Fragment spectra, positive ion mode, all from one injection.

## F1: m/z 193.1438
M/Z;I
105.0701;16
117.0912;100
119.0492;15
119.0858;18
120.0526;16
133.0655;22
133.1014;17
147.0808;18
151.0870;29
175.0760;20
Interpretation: Ion C9H21O4+, likely [M+H]+ of C9H20O4; structure open. Retention 208 s.

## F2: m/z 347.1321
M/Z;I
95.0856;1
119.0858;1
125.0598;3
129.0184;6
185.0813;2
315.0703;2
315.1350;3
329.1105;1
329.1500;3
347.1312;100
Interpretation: Ion C13H24NaO9+, likely [M+Na]+ of C13H24O9; structure open. Class: Carboxylic acids and derivatives. This scan alone may not settle the call. (p = 0.86). Retention 212 s.
Peak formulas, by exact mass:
347.1312 precursor
185.0813 C9H13O4+
129.0184 C5H5O4+
125.0598 C7H9O2+
119.0858 C9H11+
95.0856 C7H11+

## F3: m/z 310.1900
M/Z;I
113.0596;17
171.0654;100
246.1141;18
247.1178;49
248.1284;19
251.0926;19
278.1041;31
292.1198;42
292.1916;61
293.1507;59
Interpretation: Unknown. Retention 213 s.

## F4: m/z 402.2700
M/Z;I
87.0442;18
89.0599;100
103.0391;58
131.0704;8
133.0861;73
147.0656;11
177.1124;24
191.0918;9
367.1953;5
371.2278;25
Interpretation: [M+NH4]+ of C17H36O9; best candidate, uncertain: COCCOCCOCCOCCOCCOCCOCCOCCO. (p = 0.56). Retention 214 s.
Peak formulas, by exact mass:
371.2278 C16H35O9+
191.0918 C8H15O5+
177.1124 C8H17O4+
147.0656 C6H11O4+
131.0704 C6H11O3+
103.0391 C4H7O3+
89.0599 C4H9O2+
87.0442 C4H7O2+
Ranked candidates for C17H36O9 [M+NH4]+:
COCCOCCOCCOCCOCCOCCOCCOCCO 0.56
other 0.44

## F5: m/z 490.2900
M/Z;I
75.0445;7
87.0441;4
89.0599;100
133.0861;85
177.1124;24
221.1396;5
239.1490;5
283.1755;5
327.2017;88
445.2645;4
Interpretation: Tentative formulas, best first: C22H46NNaO7P+ 0.24. Low-mass fragments fit 89.0599 C4H9O2+, 75.0445 C3H7O2+. Possible markers: 89.0599 (polyethylene glycol unit). Retention 215 s.

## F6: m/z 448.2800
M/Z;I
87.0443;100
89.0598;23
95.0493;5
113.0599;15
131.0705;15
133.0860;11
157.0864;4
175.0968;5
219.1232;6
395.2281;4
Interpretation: Tentative formulas, best first: C20H44NNaO6P+ 0.18. Low-mass fragments fit 131.0705 C6H11O3+, 113.0599 C6H9O2+, 89.0598 C4H9O2+, 87.0443 C4H7O2+. Possible markers: 89.0598 (polyethylene glycol unit). Retention 215 s.

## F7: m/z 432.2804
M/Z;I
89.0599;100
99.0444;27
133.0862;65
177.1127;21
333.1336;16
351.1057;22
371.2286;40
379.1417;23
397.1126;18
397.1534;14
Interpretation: Ion formula probably C18H42NO10+. (p = 0.54). Retention 216 s.
Peak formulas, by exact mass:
371.2286 C16H35O9+
177.1127 C8H17O4+
99.0444 C5H7O2+
89.0599 C4H9O2+

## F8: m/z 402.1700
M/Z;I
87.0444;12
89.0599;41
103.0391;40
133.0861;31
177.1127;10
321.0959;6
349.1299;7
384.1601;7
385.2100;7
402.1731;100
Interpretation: Tentative formulas, best first: C17H28N3O6S+ 0.26. Losses from the precursor: H2O to 384.1601. Low-mass fragments fit 103.0391 C4H7O3+, 89.0599 C4H9O2+, 87.0444 C4H7O2+. Possible markers: 89.0599 (polyethylene glycol unit). Retention 217 s.

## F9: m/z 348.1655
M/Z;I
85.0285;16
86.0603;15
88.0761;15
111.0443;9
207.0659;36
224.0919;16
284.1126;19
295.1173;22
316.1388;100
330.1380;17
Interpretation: Ion formula probably C15H26NO8+. (p = 0.89). Retention 217 s.
Peak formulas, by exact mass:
316.1388 C14H22NO7+
295.1173 C15H19O6+
284.1126 C13H18NO6+
111.0443 C6H7O2+
88.0761 C4H10NO+
86.0603 C4H8NO+
85.0285 C4H5O2+

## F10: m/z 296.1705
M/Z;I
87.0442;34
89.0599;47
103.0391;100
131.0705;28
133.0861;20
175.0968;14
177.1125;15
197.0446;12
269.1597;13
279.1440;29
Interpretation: [M+NH4]+ of C12H22O7; best candidate, uncertain: 1,4,7,10,13,16-hexaoxacyclooctadecan-2-one, O=C1COCCOCCOCCOCCOCCO1. (p = 0.66). Retention 218 s.
Peak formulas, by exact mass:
279.1440 C12H23O7+
269.1597 C11H25O7+
177.1125 C8H17O4+
175.0968 C8H15O4+
131.0705 C6H11O3+
103.0391 C4H7O3+
89.0599 C4H9O2+
87.0442 C4H7O2+
Ranked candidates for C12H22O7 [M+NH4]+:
1,4,7,10,13,16-hexaoxacyclooctadecan-2-one, O=C1COCCOCCOCCOCCOCCO1 0.66
other 0.34

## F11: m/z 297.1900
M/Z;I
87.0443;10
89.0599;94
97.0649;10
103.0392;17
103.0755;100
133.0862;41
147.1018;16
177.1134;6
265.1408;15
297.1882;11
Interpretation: [M+H]+ of C13H28O7; best candidate, uncertain: hexaethylene glycol monomethyl ether, COCCOCCOCCOCCOCCOCCO. Class: Organooxygen compounds. (p = 0.52). Retention 218 s.
Peak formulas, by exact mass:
297.1882 precursor
177.1134 C8H17O4+
147.1018 C7H15O3+
103.0755 C5H11O2+
103.0392 C4H7O3+
97.0649 C6H9O+
89.0599 C4H9O2+
87.0443 C4H7O2+
Ranked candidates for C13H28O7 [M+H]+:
hexaethylene glycol monomethyl ether, COCCOCCOCCOCCOCCOCCO 0.52
other 0.48

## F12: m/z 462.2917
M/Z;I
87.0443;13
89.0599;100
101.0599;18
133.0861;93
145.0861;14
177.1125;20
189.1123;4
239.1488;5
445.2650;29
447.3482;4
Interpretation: Tentatively OCCOCCOCCOCCOCCOCCOCCOCCOCCOCO or a related isomer (C19H40O11, [M+NH4]+). (p = 0.51). Retention 219 s.
Peak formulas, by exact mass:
445.2650 C19H41O11+
239.1488 C10H23O6+
189.1123 C9H17O4+
177.1125 C8H17O4+
145.0861 C7H13O3+
101.0599 C5H9O2+
89.0599 C4H9O2+
87.0443 C4H7O2+
Ranked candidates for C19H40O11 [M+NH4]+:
OCCOCCOCCOCCOCCOCCOCCOCCOCC(O)CO (in silico) 0.08
OCCOCCOCCOCCOCCOCCOCCOCCOCCOCO 0.03
other 0.89

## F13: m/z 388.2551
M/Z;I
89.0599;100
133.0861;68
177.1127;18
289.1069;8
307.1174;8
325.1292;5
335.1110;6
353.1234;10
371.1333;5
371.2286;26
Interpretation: [M+NH4]+ of C16H34O9; best candidate, uncertain: Octaethylene glycol, OCCOCCOCCOCCOCCOCCOCCOCCO. Class: Organooxygen compounds. (p = 0.61). Retention 220 s.
Peak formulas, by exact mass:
371.2286 C16H35O9+
177.1127 C8H17O4+
89.0599 C4H9O2+
Ranked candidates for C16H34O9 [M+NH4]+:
Octaethylene glycol, OCCOCCOCCOCCOCCOCCOCCOCCO 0.61
other 0.39

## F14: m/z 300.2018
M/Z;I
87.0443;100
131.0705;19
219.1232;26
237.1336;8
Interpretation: [M+NH4]+ of C12H26O7; best candidate, uncertain: Hexaethylene glycol, OCCOCCOCCOCCOCCOCCO. (p = 0.61). Retention 220 s.
Peak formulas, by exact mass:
237.1336 C10H21O6+
219.1232 C10H19O5+
131.0705 C6H11O3+
87.0443 C4H7O2+
Ranked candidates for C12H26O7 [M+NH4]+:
Hexaethylene glycol, OCCOCCOCCOCCOCCOCCO 0.61
other 0.39

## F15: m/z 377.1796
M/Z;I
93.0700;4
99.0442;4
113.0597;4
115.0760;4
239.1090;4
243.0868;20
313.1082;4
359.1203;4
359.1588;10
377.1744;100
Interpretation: Low-mass fragments fit 115.0760 C6H11O2+, 113.0597 C6H9O2+, 99.0442 C5H7O2+, 93.0700 C7H9+. Retention 222 s.

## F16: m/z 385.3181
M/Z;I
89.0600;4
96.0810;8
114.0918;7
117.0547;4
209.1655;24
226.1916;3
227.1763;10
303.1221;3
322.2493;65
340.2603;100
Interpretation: Tentative formulas, best first: C20H41N4O3+ 0.43. Losses from the precursor: C2H7N to 340.2603. Low-mass fragments fit 114.0918 C6H12NO+, 96.0810 C6H10N+. Retention 225 s.

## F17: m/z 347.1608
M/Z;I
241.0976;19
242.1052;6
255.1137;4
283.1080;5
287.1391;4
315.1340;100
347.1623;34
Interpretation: Tentatively COc1cc(-c2nc3c(n2O)C(=O)CC(C)(C)C3)cc(OC)c1OC or a related isomer (C18H22N2O5, [M+H]+). (p = 0.52). Retention 225 s.
Peak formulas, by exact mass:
347.1623 precursor
315.1340 C17H19N2O4+
283.1080 C16H15N2O3+
241.0976 C14H13N2O2+

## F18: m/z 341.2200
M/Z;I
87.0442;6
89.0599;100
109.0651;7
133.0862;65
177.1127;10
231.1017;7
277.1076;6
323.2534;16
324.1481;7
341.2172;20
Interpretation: Low-mass fragments fit 109.0651 C7H9O+, 89.0599 C4H9O2+, 87.0442 C4H7O2+. Possible markers: 89.0599 (polyethylene glycol unit). Retention 226 s.

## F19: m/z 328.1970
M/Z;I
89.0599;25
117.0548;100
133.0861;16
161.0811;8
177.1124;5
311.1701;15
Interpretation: Likely COC(=O)COCCOCCOCCOCCOCCO (C13H26O8, [M+NH4]+). Class: Carboxylic acids and derivatives. (p = 0.73). Retention 226 s.
Peak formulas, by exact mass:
311.1701 C13H27O8+
177.1124 C8H17O4+ (piece *CCOCCOCCOCCO)
161.0811 C7H13O4+
117.0548 C5H9O3+
89.0599 C4H9O2+ (piece *CCOCCO)
Ranked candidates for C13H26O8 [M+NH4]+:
COC(=O)COCCOCCOCCOCCOCCO 0.73
other 0.27

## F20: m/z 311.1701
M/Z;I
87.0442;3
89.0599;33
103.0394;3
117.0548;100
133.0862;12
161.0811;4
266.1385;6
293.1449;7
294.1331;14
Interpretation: Tentatively COC(=O)COCCOCCOCCOCCOCCO or a related isomer (C13H26O8, [M+H]+). (p = 0.51). Retention 227 s.
Peak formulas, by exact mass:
161.0811 C7H13O4+
117.0548 C5H9O3+
89.0599 C4H9O2+
Ranked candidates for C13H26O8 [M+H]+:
COC(=O)COCCOCCOCCOCCOCCO 0.21
other 0.79

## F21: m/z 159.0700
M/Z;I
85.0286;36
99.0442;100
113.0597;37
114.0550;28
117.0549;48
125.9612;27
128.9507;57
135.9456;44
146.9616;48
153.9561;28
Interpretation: Likely inorganic or metal-containing ion. This scan alone may not settle the call. (p = 0.78). Retention 228 s.

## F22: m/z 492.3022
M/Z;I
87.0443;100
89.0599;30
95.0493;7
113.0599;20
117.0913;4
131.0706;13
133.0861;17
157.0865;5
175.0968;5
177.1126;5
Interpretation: Tentatively OCCOCCOCCOCCOCCOOCCOCCOCCOCCOCCO or a related isomer (C20H42O12, [M+NH4]+). Class: Organooxygen compounds. (p = 0.52). Retention 229 s.
Peak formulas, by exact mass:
177.1126 C8H17O4+
175.0968 C8H15O4+
157.0865 C8H13O3+
131.0706 C6H11O3+
113.0599 C6H9O2+
95.0493 C6H7O+
89.0599 C4H9O2+
87.0443 C4H7O2+
Ranked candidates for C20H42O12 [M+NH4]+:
OCCOCCOCCOCCOCCOOCCOCCOCCOCCOCCO 0.20
other 0.80

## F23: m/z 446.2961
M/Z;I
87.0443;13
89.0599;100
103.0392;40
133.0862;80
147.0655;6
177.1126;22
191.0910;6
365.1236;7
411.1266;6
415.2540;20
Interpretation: Ion C19H44NO10+, likely [M+NH4]+ of C19H40O10; structure open. Class: Organooxygen compounds. (p = 0.83). Retention 230 s.
Peak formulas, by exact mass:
415.2540 C18H39O10+
191.0910 C8H15O5+
177.1126 C8H17O4+
147.0655 C6H11O4+
103.0392 C4H7O3+
89.0599 C4H9O2+
87.0443 C4H7O2+
Ranked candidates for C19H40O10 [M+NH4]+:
nonaethylene glycol monomethyl ether, COCCOCCOCCOCCOCCOCCOCCOCCOCCO 0.46
other 0.54

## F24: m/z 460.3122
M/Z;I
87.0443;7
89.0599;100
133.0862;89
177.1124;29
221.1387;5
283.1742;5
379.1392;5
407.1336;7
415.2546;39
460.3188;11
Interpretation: [M+NH4]+ of C20H42O10; best candidate, uncertain: PEG-10EO, CCOCCOCCOCCOCCOCCOCCOCCOCCOCCO. Class: Organooxygen compounds. (p = 0.53). Retention 231 s.
Peak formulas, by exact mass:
415.2546 C18H39O10+
221.1387 C10H21O5+
177.1124 C8H17O4+
89.0599 C4H9O2+
87.0443 C4H7O2+
Ranked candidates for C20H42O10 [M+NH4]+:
PEG-10EO, CCOCCOCCOCCOCCOCCOCCOCCOCCOCCO 0.53
other 0.47

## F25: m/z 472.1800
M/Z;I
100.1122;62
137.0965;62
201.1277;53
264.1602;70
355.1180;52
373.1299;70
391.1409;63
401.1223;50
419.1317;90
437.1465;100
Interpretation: Ion formula probably C21H30NO11+. This scan alone may not settle the call. (p = 0.51). Retention 234 s.
Peak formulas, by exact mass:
401.1223 C21H21O8+
373.1299 C20H21O7+
355.1180 C20H19O6+
264.1602 C15H22NO3+
201.1277 C14H17O+
137.0965 C9H13O+

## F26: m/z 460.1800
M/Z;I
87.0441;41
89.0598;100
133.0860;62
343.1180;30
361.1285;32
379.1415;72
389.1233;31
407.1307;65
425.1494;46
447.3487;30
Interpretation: Ion C20H30NO11+, likely [M+NH4]+ of C20H26O11; structure open. (p = 0.89). Retention 234 s.
Peak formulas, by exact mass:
389.1233 C20H21O8+
361.1285 C19H21O7+
343.1180 C19H19O6+
89.0598 C4H9O2+
87.0441 C4H7O2+

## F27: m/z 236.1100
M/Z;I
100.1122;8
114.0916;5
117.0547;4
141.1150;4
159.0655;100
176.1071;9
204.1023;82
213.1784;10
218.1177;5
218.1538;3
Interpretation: Unassigned. Retention 234 s.

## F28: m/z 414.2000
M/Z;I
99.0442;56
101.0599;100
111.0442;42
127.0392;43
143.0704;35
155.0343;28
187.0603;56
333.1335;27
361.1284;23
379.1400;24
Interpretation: Low-mass fragments fit 155.0343 C7H7O4+, 143.0704 C7H11O3+, 127.0392 C6H7O3+, 111.0442 C6H7O2+, 101.0599 C5H9O2+, 99.0442 C5H7O2+. Retention 235 s.

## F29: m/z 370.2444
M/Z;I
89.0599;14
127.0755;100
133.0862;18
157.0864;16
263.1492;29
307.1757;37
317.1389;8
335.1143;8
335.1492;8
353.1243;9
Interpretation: Ion C16H36NO8+, likely [M+NH4]+ of C16H32O8; structure open. (p = 0.80). Retention 235 s.
Peak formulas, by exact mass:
307.1757 C14H27O7+
157.0864 C8H13O3+
127.0755 C7H11O2+
89.0599 C4H9O2+

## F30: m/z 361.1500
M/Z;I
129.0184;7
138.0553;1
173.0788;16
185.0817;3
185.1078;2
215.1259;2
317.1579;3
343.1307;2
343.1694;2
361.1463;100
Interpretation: Low-mass fragments fit 138.0553 C7H8NO2+, 129.0184 C5H5O4+. Retention 236 s.

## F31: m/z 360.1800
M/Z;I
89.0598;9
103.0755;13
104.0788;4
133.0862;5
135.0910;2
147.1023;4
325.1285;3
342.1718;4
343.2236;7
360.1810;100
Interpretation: Low-mass fragments fit 147.1023 C7H15O3+, 103.0755 C5H11O2+, 89.0598 C4H9O2+. Possible markers: 89.0598 (polyethylene glycol unit). Retention 237 s.

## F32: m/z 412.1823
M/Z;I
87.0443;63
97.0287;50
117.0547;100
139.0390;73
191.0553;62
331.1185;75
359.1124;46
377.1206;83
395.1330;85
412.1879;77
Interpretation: Low-mass fragments fit 139.0390 C7H7O3+, 117.0547 C5H9O3+, 97.0287 C5H5O2+, 87.0443 C4H7O2+. Retention 238 s.

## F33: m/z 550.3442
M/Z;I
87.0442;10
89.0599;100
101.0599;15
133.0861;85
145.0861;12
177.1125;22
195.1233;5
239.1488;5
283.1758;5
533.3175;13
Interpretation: Tentatively OCCOCCOCCOCC(COCCOCCO)(COCCOCCO)COCCOCCO or a related isomer (C23H48O13, [M+NH4]+). (p = 0.52). Retention 241 s.
Peak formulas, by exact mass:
533.3175 C23H49O13+
283.1758 C12H27O7+
239.1488 C10H23O6+
195.1233 C8H19O5+
177.1125 C8H17O4+
145.0861 C7H13O3+
101.0599 C5H9O2+
89.0599 C4H9O2+
87.0442 C4H7O2+

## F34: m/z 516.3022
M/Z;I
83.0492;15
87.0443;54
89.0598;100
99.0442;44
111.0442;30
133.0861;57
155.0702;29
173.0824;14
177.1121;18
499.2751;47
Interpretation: Ion formula probably C22H46NO12+. (p = 0.69). Retention 241 s.
Peak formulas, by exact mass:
499.2751 C22H43O12+
177.1121 C8H17O4+
155.0702 C8H11O3+
111.0442 C6H7O2+
99.0442 C5H7O2+
89.0598 C4H9O2+
87.0443 C4H7O2+
83.0492 C5H7O+
Ranked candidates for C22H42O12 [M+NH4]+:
OCCOCCOCCOCCOC1COC2C(OCCOCCOCCOCCO)COC12 0.28
O=C(CCCCC(=O)OCCOCCOCCOCCO)OCCOCCOCCOCCO 0.06
OCCOCCOCCOCCOCCOC1COC2C(OCCOCCOCCO)COC12 (in silico) 0.03
other 0.63

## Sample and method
Source given for the study: environmental samples
Mass spectrometer: Q Exactive
Setting: coral reef, Moorea
Material: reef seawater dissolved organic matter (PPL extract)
Extract: solid-phase extraction (PPL)
Study: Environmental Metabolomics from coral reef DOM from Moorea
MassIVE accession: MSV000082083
